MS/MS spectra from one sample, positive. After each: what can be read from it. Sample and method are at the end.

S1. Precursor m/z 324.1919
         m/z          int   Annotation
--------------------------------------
     144.066         1000  C6H10NO3+
      91.054          169      C7H7+
     279.134          118 C14H19N2O4+
     136.076          116   C8H10NO+
      84.045          116    C4H6NO+
     143.081          116 C6H11N2O2+
     131.086          114    C10H11+
     149.096           84   C10H13O+
      85.029           66    C4H5O2+
     262.107           55
     247.108           45 C13H15N2O3+
     121.101           40     C9H13+
     130.050           34
     212.053           32
      83.061           31
     190.098           31
     191.082           30
     164.070           30
      83.049           29
     307.128           26
     162.022           26
     116.071           25
     161.092           24
     145.070           24
     177.055           23
      95.085           22
     204.059           21
     163.075           20
Best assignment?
Tentative composition C16H26N3O4+. A better scan would help confirm this. Estimated probability 0.80. Eluted at 136 s.

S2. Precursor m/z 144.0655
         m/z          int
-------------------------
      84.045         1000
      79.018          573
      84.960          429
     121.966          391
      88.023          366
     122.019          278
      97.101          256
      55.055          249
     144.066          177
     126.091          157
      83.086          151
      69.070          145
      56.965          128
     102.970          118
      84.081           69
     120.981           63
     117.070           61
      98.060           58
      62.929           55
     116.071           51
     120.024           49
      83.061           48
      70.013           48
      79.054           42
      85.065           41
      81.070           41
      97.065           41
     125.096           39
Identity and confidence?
Ion formula C6H10NO3+; adduct and structure open. Eluted at 137 s.

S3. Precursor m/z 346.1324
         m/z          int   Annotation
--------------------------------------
     346.132         1000 C15H24NO6S+ (precursor)
     122.027          937  C3H8NO2S+
     161.096          665   C11H13O+
     189.091          656  C12H13O2+
     119.086          489     C9H11+
      85.029          457    C4H5O2+
     207.102          448  C12H15O3+
     133.101          391    C10H13+
     179.107          304  C11H15O2+
      91.054          250      C7H7+
     137.096          218    C9H13O+
      76.022          217    C2H6NS+
     169.086          196   C9H13O3+
     242.139          194 C12H20NO4+
     163.112          191   C11H15O+
      67.055          184      C5H7+
     138.099          183
     120.089          167
     143.086          167    C11H11+
     117.070          165      C9H9+
      79.054          149      C6H7+
     135.117          148    C10H15+
      93.070          143      C7H9+
     211.079          139 C11H15O2S+
     105.000          133   C3H5O2S+
     282.116          127 C14H20NO3S+
     137.060          122    C8H9O2+
     193.068          122  C11H13OS+
What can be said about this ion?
Likely formula C15H23NO6S ([M+H]+, ion C15H24NO6S+). Estimated probability 0.80. Eluted at 137 s.

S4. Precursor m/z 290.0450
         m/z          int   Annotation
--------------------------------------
     290.045         1000 C12H13NNaO4S+ (precursor)
     126.022          258  C2H8NO3S+
     230.175          240
      60.045          171    C2H6NO+
      81.070          148      C6H9+
     123.117          119
     147.117           92
     235.133           80
      95.086           69     C7H11+
     105.070           67      C8H9+
     217.122           58
     165.127           57
     107.086           56     C8H11+
     119.086           56     C9H11+
     149.096           54   C10H13O+
      91.054           54      C7H7+
     130.050           53   C5H8NO3+
     271.108           52
     109.065           48     C7H9O+
      93.070           48      C7H9+
      69.070           47      C5H9+
     121.101           46     C9H13+
     193.122           45
     272.186           43
      67.055           43      C5H7+
     254.175           43
     133.101           40    C10H13+
     131.085           40    C10H11+
Best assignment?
[M+Na]+ of C12H13NO4S; probably Aladorian, COc1ccc2c(c1)CN(C(=O)C(=O)O)CCS2 or a near isomer. A better scan would help confirm this. Estimated probability 0.75. Eluted at 137 s.
Chance of each structure for C12H13NO4S [M+Na]+: 42% Aladorian, COc1ccc2c(c1)CN(C(=O)C(=O)O)CCS2; 4% 6-methylsulfonyl-1-(oxiran-2-ylmethoxy)indole, CS(=O)(=O)c1ccc2ccn(OCC3CO3)c2c1; 54% not listed

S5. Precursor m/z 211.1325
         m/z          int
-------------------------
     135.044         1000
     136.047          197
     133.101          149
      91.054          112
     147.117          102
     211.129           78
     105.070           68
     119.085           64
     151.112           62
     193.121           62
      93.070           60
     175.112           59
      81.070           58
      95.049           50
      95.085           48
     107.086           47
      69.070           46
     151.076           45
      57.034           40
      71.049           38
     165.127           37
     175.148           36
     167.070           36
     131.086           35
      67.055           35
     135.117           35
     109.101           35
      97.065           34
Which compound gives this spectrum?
Likely formula C12H18O3 ([M+H]+, ion C12H19O3+). Some main peaks are unassigned, so the spectrum may be mixed. Eluted at 138 s.

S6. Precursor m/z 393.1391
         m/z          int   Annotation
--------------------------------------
     259.082         1000
     393.141          968 C17H21N4O7+ (precursor)
     163.075          240  C10H11O2+
     181.086          161  C10H13O3+
      69.034          152     C4H5O+
      99.044          120    C5H7O2+
     177.091          103  C11H13O2+
     374.164          100
      57.034           97     C3H5O+
     123.055           79   C6H7N2O+
      71.049           69     C4H7O+
     188.082           68 C10H10N3O+
      81.034           68     C5H5O+
     135.080           65    C9H11O+
     199.096           61  C10H15O4+
     193.086           60  C11H13O3+
     111.026           56
     153.091           55   C9H13O2+
     375.129           54 C17H19N4O6+
     260.086           49
     164.079           49
     107.085           46     C8H11+
     165.091           42  C10H13O2+
      93.070           42      C7H9+
      75.044           42    C3H7O2+
     100.076           41   C5H10NO+
      81.070           40      C6H9+
     232.072           38
Identity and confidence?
Likely formula C17H20N4O7 ([M+H]+, ion C17H21N4O7+). Estimated probability 0.78. Eluted at 139 s.
Chance of each structure for C17H20N4O7 [M+H]+: 6% Cc1cc2nc3c(=O)[nH]c(=O)nc-3n(CC(O)C(O)C(O)CO)c2cc1CO; 5% Riboflavol, Cc1cc2nc3c(=O)n(O)c(=O)nc-3n(CC(O)C(O)C(O)CO)c2cc1C; 3% Cc1cc2c(nc3c(=O)[nH]c(=O)nc-3n2CC(O)C(O)C(O)CO)c(O)c1C (in silico); 86% not listed

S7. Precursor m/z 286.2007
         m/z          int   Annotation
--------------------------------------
     286.201         1000 C15H28NO4+ (precursor)
     268.190          216 C15H26NO3+
     164.070          148
     187.112          141   C13H15O+
     250.180          136 C15H24NO2+
     268.982          131
     225.969          125
     215.107          124
     226.972          119
     123.080          102    C8H11O+
     169.101          100    C13H13+
     149.094           93
     267.979           91
     268.154           90
     167.070           90
     155.016           90
      96.081           84    C6H10N+
      93.070           81      C7H9+
      81.070           80      C6H9+
     119.086           80     C9H11+
     133.065           79     C9H9O+
     233.117           74
      91.054           73      C7H7+
     107.049           71     C7H7O+
     145.101           68    C11H13+
     147.117           67    C11H15+
     105.070           67      C8H9+
     130.050           67   C5H8NO3+
Best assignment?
Tentative composition C15H28NO4+. Estimated probability 0.83. Eluted at 140 s.

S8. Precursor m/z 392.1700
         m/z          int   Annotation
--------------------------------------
     163.075         1000  C10H11O2+
     181.086          656  C10H13O3+
     374.163          547
     215.118          473
     149.023          338    C8H5O3+
     259.082          319  C11H15O7+
     100.076          280
     199.097          249  C10H15O4+
     135.080          229    C9H11O+
     111.026          212
     153.091          193   C9H13O2+
     169.134          166
     177.091          162  C11H13O2+
      85.029          153    C4H5O2+
     107.086          146     C8H11+
     216.121          140
     239.110          132
     120.081          106
     141.018          102    C6H5O4+
      93.070           93      C7H9+
      99.044           92    C5H7O2+
     193.086           89  C11H13O3+
     270.170           88
      81.070           85      C6H9+
     116.071           79
     216.102           78 C13H14NO2+
     232.043           62
     261.134           60  C12H21O6+
What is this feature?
Tentative composition C20H26NO7+. This spectrum alone may not be enough to confirm it. Estimated probability 0.60. Eluted at 141 s.

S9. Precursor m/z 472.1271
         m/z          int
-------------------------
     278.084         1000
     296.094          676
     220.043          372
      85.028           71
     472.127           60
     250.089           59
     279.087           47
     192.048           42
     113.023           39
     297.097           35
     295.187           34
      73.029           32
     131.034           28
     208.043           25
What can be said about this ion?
Losses from the precursor: C6H8O6 to 296.094. Small ions: 85.028 C4H5O2+. Eluted at 141 s.

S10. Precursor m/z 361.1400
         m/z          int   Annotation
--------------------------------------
     169.086         1000   C9H13O3+
     273.123          632 C15H17N2O3+
     201.123          415
     137.060          372    C8H9O2+
     301.118          311 C16H17N2O4+
      86.097          311    C5H12N+
     149.096          267   C10H13O+
     255.113          264 C15H15N2O2+
     283.107          257 C16H15N2O3+
     361.139          246 C18H21N2O6+ (precursor)
     141.018          160    C6H5O4+
     131.085          147    C10H11+
     121.101          135     C9H13+
      91.054          119      C7H7+
      70.065          118     C4H8N+
     333.144          118 C17H21N2O5+
     227.118           96 C14H15N2O+
     315.131           82
     202.127           78
     109.065           78     C7H9O+
     343.128           76 C18H19N2O5+
     178.086           64 C10H12NO2+
      85.029           61    C4H5O2+
     167.107           61  C10H15O2+
     154.062           58
     229.118           55 C10H17N2O4+
     213.124           53 C10H17N2O3+
     200.094           52
What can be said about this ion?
Likely formula C18H20N2O6 ([M+H]+, ion C18H21N2O6+). A better scan would help confirm this. Estimated probability 0.83. Eluted at 143 s.
Chance of each structure for C18H20N2O6 [M+H]+: 7% CC1=C(CCC(=O)O)C(=Cc2[nH]c(C=O)c(C)c2CCC(=O)O)NC1=O (in silico); 3% Cc1c(-c2[nH]c(C=O)c(CCC(=O)O)c2C)[nH]c(C=O)c1CCC(=O)O (in silico); 3% Cc1c(C=O)[nH]c(-c2[nH]c(C=O)c(C)c2CCC(=O)O)c1CCC(=O)O (in silico); 87% not listed

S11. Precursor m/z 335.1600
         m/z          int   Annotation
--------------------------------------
      85.029         1000    C4H5O2+
     335.160          646 C17H23N2O5+ (precursor)
     125.023          613    C6H5O3+
     209.044          520   C10H9O5+
     192.066          312 C10H10NO3+
     276.086          236 C14H14NO5+
      60.081          141    C3H10N+
     142.123          104   C8H16NO+
     130.065           98     C9H8N+
     227.055           98
     176.107           95  C11H14NO+
     144.102           81  C7H14NO2+
      81.070           61      C6H9+
     272.071           53
     125.096           45    C8H13O+
      95.086           40     C7H11+
     130.050           40
     221.092           39
      72.081           36
      86.096           36
     123.117           36
     167.071           34
      67.055           32
     121.101           30
      76.040           29
     175.087           29
      93.070           29
     107.086           27
Identity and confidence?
Likely formula C17H22N2O5 ([M+H]+, ion C17H23N2O5+). Estimated probability 0.74. Eluted at 143 s.

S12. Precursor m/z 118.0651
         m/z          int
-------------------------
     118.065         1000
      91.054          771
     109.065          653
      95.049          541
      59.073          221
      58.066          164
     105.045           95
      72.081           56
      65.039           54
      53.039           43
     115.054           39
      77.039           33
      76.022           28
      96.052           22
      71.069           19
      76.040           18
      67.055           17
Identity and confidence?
Ion formula C8H8N+; adduct and structure open. May be an in-source fragment. Eluted at 144 s.

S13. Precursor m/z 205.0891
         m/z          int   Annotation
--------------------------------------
      95.086         1000     C7H11+
      81.070          987      C6H9+
     123.080          662    C8H11O+
     161.071          149
     146.060          146
     160.076          145
     188.070          136
      99.080          136    C6H11O+
     118.065          115
     141.091          113   C8H13O2+
     130.065           79
      67.055           76      C5H7+
     205.089           75 C9H17O3S+ (precursor)
      79.054           53      C6H7+
     141.127           50    C9H17O+
     170.060           48
      55.055           48      C4H7+
     105.070           47      C8H9+
     145.101           43
      93.070           41      C7H9+
     131.049           36
      83.086           32
     132.081           29
     109.101           27
     133.101           25
      85.028           24
      96.089           24
     159.117           24
Identity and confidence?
Tentative composition C9H17O3S+. Estimated probability 0.78. Eluted at 144 s.
Chance of each structure for C9H16O3S [M+H]+: 10% C[S+]([O-])CCCCC1CCC(=O)O1 (in silico); 90% not listed

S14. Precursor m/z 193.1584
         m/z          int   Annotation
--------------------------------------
     119.049         1000
     133.101          771    C10H13+
     119.086          365     C9H11+
     175.148          350    C13H19+
     135.117          245    C10H15+
     105.034          183
     105.070          183      C8H9+
     193.157          164 C13H21O+ (precursor)
     147.117          144    C11H15+
      95.086          141     C7H11+
      91.054          118      C7H7+
      55.055          114      C4H7+
      93.070          113      C7H9+
     107.086          105     C8H11+
     133.065          103
      81.070           97      C6H9+
     175.112           92
     160.028           77
     131.085           63    C10H11+
      83.086           60     C6H11+
     109.101           60     C8H13+
     109.065           59     C7H9O+
     123.117           56     C9H15+
     134.105           53
     120.081           47
      69.070           45      C5H9+
     147.080           44
      71.049           42     C4H7O+
What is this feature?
Likely formula C13H20O ([M+H]+, ion C13H21O+). Estimated probability 0.72. Eluted at 145 s.
Chance of each structure for C13H20O [M+H]+: 10% CC(=O)CCC1=C(C)C=CCC1(C)C; 3% 3-Carene, 10-(acetylmethyl)-, CC(=O)CCC1=CCC2C(C1)C2(C)C; 87% not listed

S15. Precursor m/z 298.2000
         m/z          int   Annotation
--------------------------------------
     280.190         1000 C16H26NO3+
     298.201          401 C16H28NO4+ (precursor)
     168.048          350
     130.050          296   C5H8NO3+
     132.011          230
     262.180          157 C16H24NO2+
     133.065          135     C9H9O+
     162.022          122
      84.045          106    C4H6NO+
     138.091          102   C8H12NO+
     169.051           92
      88.039           91   C3H6NO2+
     117.070           87      C9H9+
      85.028           74    C4H5O2+
      95.086           60     C7H11+
     281.194           60
     107.049           57     C7H7O+
      81.070           56      C6H9+
     119.085           53     C9H11+
     105.070           51      C8H9+
      88.076           50   C4H10NO+
     137.060           47    C8H9O2+
      93.070           47      C7H9+
     134.060           46    C8H8NO+
     107.085           44     C8H11+
     250.180           42 C15H24NO2+
     134.096           42    C9H12N+
      60.045           42    C2H6NO+
Which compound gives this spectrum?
Likely formula C16H27NO4 ([M+H]+, ion C16H28NO4+). Estimated probability 0.83. Eluted at 146 s.

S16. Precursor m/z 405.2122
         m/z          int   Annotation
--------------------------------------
     211.169         1000  C13H23O2+
     193.159          883   C13H21O+
     175.148          873    C13H19+
     119.086          540     C9H11+
     135.117          466    C10H15+
     109.101          325     C8H13+
     141.018          321    C6H5O4+
      95.086          307     C7H11+
     123.117          293     C9H15+
     133.101          213    C10H13+
     137.096          171    C9H13O+
     229.132          162
      81.070          148      C6H9+
     107.085          143     C8H11+
     149.133          137    C11H17+
     105.070          129      C8H9+
     147.117          118    C11H15+
     170.060          105
      93.070          104      C7H9+
     121.101           96     C9H13+
     123.080           96    C8H11O+
      69.070           86      C5H9+
      85.028           83    C4H5O2+
     125.096           82    C8H13O+
     151.148           80    C11H19+
     109.065           71     C7H9O+
      85.065           68     C5H9O+
     111.080           67    C7H11O+
Annotation?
Likely formula C19H32O9 ([M+H]+, ion C19H33O9+). Another ion of the same compound would help confirm this. Estimated probability 0.83. Eluted at 147 s.

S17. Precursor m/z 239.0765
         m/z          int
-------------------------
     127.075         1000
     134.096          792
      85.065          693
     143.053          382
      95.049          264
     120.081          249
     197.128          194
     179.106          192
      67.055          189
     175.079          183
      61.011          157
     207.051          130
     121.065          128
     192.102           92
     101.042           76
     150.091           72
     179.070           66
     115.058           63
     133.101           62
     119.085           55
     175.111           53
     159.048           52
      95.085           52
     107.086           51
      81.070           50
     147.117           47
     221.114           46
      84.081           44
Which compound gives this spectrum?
Losses from the precursor: CH4O to 207.051. Eluted at 148 s.

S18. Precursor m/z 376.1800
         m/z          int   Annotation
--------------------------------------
     358.169         1000 C17H28NO5S+
     254.175          231 C14H24NO3+
      85.029          229    C4H5O2+
     376.182          184 C17H30NO6S+ (precursor)
     111.026          144     C6H7S+
     183.102          125  C10H15O3+
     122.027          117  C3H8NO2S+
      81.070          109      C6H9+
     163.075          108  C10H11O2+
     127.021          105    C6H7OS+
     137.060          105    C8H9O2+
     223.115          100  C13H19OS+
      93.070           99      C7H9+
     109.101           97     C8H13+
     133.101           92    C10H13+
     119.086           91     C9H11+
     167.070           90   C9H11O3+
     237.148           89  C14H21O3+
      95.086           87     C7H11+
     165.091           84  C10H13O2+
     107.086           80     C8H11+
     312.163           77 C16H26NO3S+
     208.170           76  C13H22NO+
     131.086           76    C10H11+
     359.173           75
     215.082           73
     216.143           72 C11H22NOS+
     173.132           69    C13H17+
Which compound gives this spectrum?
Tentative composition C17H30NO6S+. A better scan would help confirm this. Estimated probability 0.73. Eluted at 148 s.

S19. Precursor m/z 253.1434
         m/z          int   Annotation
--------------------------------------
     123.080         1000    C8H11O+
     235.133          561  C14H19O3+
     189.094          407
      95.086          376     C7H11+
     217.122          360  C14H17O2+
      81.070          357      C6H9+
     189.127          264   C13H17O+
      69.070          255      C5H9+
     193.122          247  C12H17O2+
     147.117          234    C11H15+
     175.112          219   C12H15O+
     135.080          214    C9H11O+
     171.117          193    C13H15+
     187.079          191
     253.142          167 C14H21O4+ (precursor)
     105.070          159      C8H9+
     157.101          156    C12H13+
     107.086          154     C8H11+
     137.060          152    C8H9O2+
     133.101          148    C10H13+
      93.070          143      C7H9+
      97.065          142     C6H9O+
     121.065          135     C8H9O+
     119.086          129     C9H11+
      79.054          129      C6H7+
     199.112          123   C14H15O+
     163.087          118
      91.054          113      C7H7+
Best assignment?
Likely formula C14H20O4 ([M+H]+, ion C14H21O4+). Estimated probability 0.84. Eluted at 149 s.

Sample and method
Organism: Homo sapiens
MS platform: Q Exactive
Extract: methanol
Clinical group: healthy
Method: C18 positive ESI, Q Exactive
Material: urine
Study: Amerindians UrbanizationGradient
Tags: feces, urine, skin, urban
MassIVE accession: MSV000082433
